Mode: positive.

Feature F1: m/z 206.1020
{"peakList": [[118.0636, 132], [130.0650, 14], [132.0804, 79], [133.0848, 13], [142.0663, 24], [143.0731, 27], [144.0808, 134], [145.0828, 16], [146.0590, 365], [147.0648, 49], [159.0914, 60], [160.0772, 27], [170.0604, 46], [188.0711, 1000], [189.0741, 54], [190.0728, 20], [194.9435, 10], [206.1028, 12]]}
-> No confident match or formula. RT 55 s.

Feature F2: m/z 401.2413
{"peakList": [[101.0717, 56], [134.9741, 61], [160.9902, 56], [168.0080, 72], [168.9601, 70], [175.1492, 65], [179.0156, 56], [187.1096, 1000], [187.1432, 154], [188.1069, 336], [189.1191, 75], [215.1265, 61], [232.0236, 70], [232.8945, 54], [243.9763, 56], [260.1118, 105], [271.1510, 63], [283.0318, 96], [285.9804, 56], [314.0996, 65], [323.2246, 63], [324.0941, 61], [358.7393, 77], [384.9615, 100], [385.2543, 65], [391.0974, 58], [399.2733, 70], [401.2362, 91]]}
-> C18H33N4O6+; most likely C18H32N4O6 as [M+H]+. No structure assigned. A better scan would help confirm this. RT 90 s.
Fragment ions: 101.0717 = C4H9N2O+; 175.1492 = C13H19+; 187.1432 = C9H19N2O2+; 188.1069 = C12H14NO+; 215.1265 = C11H19O4+ (loss of C7H14N4O2); 260.1118 = C11H18NO6+ (loss of C7H15N3); 401.2362 = C18H33N4O6+ precursor

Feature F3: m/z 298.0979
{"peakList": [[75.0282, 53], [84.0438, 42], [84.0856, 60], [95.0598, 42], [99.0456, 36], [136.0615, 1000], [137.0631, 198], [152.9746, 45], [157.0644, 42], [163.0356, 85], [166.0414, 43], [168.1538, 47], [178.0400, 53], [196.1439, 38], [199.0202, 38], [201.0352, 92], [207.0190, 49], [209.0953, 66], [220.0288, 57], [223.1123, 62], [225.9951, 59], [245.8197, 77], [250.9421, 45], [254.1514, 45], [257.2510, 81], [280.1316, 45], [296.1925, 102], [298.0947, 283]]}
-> C11H16N5O3S+; most likely C11H15N5O3S as [M+H]+. No structure assigned. RT 62 s.
Structure candidates for C11H15N5O3S [M+H]+, most likely first: 5'-methylthioadenosine, CSCC1OC(n2cnc3c(N)ncnc32)C(O)C1O 0.17; CSC1C(O)C(CO)OC1n1cnc2c(N)ncnc21 0.05; not listed 0.78
Fragment ions: 84.0438 = C4H6NO+; 95.0598 = C5H7N2+; 136.0615 = C5H6N5+ (loss of C6H10O3S); 220.0288 = C8H6N5OS+ (loss of C3H10O2); 298.0947 = C11H16N5O3S+ precursor

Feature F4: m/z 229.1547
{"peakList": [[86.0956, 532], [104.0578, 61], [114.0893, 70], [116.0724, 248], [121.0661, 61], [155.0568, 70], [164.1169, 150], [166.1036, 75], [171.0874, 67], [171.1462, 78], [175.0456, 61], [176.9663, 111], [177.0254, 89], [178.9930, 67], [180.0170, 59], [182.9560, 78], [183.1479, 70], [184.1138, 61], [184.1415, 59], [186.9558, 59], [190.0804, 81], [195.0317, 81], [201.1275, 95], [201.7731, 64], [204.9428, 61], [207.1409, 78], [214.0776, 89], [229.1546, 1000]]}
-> Tentative composition C11H21N2O3+. RT 52 s.

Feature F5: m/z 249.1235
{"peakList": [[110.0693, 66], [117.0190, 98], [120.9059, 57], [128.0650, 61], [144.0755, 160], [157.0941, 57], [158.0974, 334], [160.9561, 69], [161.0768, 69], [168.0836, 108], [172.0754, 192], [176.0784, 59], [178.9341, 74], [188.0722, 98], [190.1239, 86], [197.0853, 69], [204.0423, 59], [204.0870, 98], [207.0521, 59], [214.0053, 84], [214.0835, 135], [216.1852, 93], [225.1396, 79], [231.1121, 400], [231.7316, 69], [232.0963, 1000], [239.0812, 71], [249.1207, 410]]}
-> C13H17N2O3+; most likely C13H16N2O3 as [M+H]+. No structure assigned. RT 68 s.
Fragment ions: 158.0974 = C11H12N+ (loss of C2H5NO3); 172.0754 = C11H10NO+ (loss of C2H7NO2); 231.1121 = C13H15N2O2+ (loss of H2O); 232.0963 = C13H14NO3+ (loss of NH3); 249.1207 = C13H17N2O3+ precursor

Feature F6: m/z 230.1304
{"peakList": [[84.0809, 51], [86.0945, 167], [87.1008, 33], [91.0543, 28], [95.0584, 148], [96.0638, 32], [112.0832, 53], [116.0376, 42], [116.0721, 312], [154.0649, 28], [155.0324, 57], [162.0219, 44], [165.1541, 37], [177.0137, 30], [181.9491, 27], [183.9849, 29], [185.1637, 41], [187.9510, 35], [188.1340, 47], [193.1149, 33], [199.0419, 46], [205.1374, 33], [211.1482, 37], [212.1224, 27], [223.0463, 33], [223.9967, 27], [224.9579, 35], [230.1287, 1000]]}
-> Tentative composition C13H16N3O+. A better scan would help confirm this. RT 66 s.

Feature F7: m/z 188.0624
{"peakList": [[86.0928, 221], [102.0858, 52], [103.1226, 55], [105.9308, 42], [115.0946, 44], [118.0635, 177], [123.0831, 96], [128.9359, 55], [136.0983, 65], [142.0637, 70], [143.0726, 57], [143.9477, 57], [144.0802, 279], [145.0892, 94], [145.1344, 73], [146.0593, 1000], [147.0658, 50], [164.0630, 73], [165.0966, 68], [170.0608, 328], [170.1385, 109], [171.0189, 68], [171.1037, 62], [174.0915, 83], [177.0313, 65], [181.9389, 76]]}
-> No confident match or formula. RT 60 s.

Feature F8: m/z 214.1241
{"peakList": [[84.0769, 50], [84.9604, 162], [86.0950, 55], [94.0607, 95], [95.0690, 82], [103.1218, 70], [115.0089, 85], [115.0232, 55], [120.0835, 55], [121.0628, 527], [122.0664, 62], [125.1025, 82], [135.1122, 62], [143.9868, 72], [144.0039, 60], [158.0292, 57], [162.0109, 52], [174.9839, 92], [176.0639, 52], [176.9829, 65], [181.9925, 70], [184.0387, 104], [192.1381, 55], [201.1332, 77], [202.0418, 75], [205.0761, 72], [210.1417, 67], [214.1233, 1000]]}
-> Tentative composition C14H16NO+. A better scan would help confirm this. RT 48 s.

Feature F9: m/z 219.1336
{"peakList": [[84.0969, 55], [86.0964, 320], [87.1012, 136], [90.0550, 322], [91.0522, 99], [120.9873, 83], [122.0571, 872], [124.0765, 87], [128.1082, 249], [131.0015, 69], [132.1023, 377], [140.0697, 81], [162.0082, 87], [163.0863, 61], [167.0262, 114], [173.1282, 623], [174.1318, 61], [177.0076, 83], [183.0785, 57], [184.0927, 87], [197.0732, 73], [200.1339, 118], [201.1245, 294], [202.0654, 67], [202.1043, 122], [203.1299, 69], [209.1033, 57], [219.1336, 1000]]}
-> C9H19N2O4+; most likely C9H18N2O4 as [M+H]+. No structure assigned. Likely class: Carboxylic acids and derivatives. RT 34 s.
Structure candidates for C9H18N2O4 [M+H]+, most likely first: Serylleucine, CC(C)CC(NC(=O)C(N)CO)C(=O)O 0.06; CC(C)CC(NC(=O)C(O)CN)C(=O)O 0.04; not listed 0.90
Fragment ions: 86.0964 = C5H12N+ (loss of C4H7NO4); 90.0550 = C3H8NO2+ (loss of C6H11NO2); 124.0765 = C7H10NO+ (loss of C2H9NO3); 132.1023 = C6H14NO2+ (loss of C3H5NO2); 140.0697 = C7H10NO2+ (loss of C2H9NO2); 173.1282 = C8H17N2O2+ (loss of CH2O2); 201.1245 = C9H17N2O3+ (loss of H2O); 219.1336 = C9H19N2O4+ precursor

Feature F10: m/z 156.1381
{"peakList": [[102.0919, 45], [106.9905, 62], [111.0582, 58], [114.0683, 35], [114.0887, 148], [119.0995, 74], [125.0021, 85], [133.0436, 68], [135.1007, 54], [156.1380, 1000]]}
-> C9H18NO+; most likely C9H17NO as [M+H]+. No structure assigned. RT 42 s.

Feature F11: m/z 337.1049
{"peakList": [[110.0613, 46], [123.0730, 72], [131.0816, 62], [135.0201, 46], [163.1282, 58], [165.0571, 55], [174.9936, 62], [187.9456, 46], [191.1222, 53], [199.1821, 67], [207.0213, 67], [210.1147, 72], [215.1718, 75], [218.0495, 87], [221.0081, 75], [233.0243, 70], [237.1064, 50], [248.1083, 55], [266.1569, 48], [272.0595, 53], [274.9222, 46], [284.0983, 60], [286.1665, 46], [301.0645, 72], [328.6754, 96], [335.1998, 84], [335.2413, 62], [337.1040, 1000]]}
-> Tentative composition C18H18NaO5+. This ion alone may not settle the call. RT 35 s.

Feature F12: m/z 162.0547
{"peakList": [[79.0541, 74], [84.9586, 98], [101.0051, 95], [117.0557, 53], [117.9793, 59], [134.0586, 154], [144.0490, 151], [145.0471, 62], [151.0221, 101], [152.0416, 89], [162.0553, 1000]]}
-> Tentative composition C9H8NO2+. May be an in-source fragment. RT 92 s.

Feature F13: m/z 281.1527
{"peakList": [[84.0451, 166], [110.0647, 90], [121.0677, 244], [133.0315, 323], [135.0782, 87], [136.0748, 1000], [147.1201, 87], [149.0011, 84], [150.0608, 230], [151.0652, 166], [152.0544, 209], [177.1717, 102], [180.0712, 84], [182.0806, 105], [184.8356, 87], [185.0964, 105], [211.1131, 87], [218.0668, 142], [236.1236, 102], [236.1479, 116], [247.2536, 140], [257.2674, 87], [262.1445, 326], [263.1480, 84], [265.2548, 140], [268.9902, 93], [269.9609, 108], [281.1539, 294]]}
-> Unassigned. RT 39 s.

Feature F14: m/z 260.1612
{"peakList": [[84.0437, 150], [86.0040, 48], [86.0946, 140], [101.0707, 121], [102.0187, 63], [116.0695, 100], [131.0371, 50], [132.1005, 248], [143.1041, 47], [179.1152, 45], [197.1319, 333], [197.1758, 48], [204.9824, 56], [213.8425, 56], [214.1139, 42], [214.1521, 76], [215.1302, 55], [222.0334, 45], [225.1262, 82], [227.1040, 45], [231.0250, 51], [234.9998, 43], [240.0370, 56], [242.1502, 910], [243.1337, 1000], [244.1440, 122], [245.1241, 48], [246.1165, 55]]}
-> C11H22N3O4+; most likely C11H21N3O4 as [M+H]+. No structure assigned. Likely class: Carboxylic acids and derivatives. RT 37 s.
Fragment ions: 84.0437 = C4H6NO+ (loss of C7H16N2O3); 101.0707 = C4H9N2O+ (loss of C7H13NO3); 102.0187 = C3H4NO3+ (loss of C8H18N2O); 116.0695 = C5H10NO2+ (loss of C6H12N2O2); 132.1005 = C6H14NO2+ (loss of C5H8N2O2); 242.1502 = C11H20N3O3+ (loss of H2O); 243.1337 = C11H19N2O4+ (loss of NH3)

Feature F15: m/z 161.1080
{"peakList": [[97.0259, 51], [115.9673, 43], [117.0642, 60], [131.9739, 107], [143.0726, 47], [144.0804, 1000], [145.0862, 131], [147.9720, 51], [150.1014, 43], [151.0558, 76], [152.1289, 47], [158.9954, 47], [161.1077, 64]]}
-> Tentatively Tryptamine, NCCc1c[nH]c2ccccc12 (C10H12N2, [M+H]+). A better scan would help confirm this. RT 76 s.
Structure candidates for C10H12N2 [M+H]+, most likely first: Tryptamine, NCCc1c[nH]c2ccccc12 0.58; not listed 0.42
Fragment ions: 144.0804 = C10H10N+ (loss of NH3); 161.1077 = C10H13N2+ precursor

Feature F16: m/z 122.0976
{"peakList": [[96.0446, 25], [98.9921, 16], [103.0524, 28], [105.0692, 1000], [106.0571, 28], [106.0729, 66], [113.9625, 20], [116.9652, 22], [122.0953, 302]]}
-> Tentative composition C8H12N+. A better scan would help confirm this. RT 43 s.
Fragment ions: 105.0692 = C8H9+ (loss of NH3); 122.0953 = C8H12N+ precursor

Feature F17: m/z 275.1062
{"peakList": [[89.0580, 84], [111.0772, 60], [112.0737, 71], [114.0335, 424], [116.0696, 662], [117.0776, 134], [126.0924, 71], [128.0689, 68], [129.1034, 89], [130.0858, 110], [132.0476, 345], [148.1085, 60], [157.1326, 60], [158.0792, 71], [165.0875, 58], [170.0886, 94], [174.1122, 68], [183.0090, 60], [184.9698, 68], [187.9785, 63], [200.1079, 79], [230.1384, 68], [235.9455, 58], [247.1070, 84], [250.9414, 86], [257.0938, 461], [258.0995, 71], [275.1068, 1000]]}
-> Tentative composition C11H19N2O4S+. Likely class: Carboxylic acids and derivatives. RT 49 s.
Structure candidates for C11H18N2O4S [M+H]+, most likely first: CC(S)C(=O)NC(C)C(=O)N1CCCC1C(=O)O 0.07; CC(NC(=O)CCS)C(=O)N1CCCC1C(=O)O 0.07; not listed 0.86
Fragment ions: 116.0696 = C5H10NO2+ (loss of C6H9NO2S); 126.0924 = C7H12NO+ (loss of C4H7NO3S); 130.0858 = C6H12NO2+ (loss of C5H7NO2S); 132.0476 = C5H10NOS+ (loss of C6H9NO3); 157.1326 = C8H17N2O+ (loss of C3H2O3S); 165.0875 = C5H13N2O4+ (loss of C6H6S); 174.1122 = C8H16NO3+ (loss of C3H3NOS); 257.0938 = C11H17N2O3S+ (loss of H2O); 275.1068 = C11H19N2O4S+ precursor

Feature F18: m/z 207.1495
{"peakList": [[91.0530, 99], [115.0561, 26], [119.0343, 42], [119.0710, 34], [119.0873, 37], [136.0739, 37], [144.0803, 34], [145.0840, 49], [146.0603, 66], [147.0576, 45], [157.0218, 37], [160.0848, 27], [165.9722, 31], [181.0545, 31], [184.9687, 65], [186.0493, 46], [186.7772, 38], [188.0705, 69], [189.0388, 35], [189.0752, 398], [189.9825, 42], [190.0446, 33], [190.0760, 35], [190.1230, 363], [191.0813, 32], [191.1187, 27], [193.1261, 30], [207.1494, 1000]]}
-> C12H19N2O+; most likely C12H18N2O as [M+H]+. No structure assigned. RT 61 s.

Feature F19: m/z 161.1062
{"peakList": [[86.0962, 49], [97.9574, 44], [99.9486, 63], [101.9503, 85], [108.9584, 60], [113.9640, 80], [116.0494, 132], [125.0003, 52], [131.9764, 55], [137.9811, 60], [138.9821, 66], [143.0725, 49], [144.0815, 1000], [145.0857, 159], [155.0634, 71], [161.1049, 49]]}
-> Tentative composition C10H13N2+. A better scan would help confirm this. RT 77 s.
Structure candidates for C10H12N2 [M+H]+, most likely first: Tryptamine, NCCc1c[nH]c2ccccc12 0.31; not listed 0.69
Fragment ions: 116.0494 = C8H6N+ (loss of C2H7N); 144.0815 = C10H10N+ (loss of NH3)

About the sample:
Organism: Homo sapiens
Mass spectrometer: impact
Run details: time: day 6; material: feces; method: C18 reverse phase, ESI positive, Maxis Impact HD; clinical group: healthy; extract: ethanol-water (9:1)
Study: Malawi Legume Study
MassIVE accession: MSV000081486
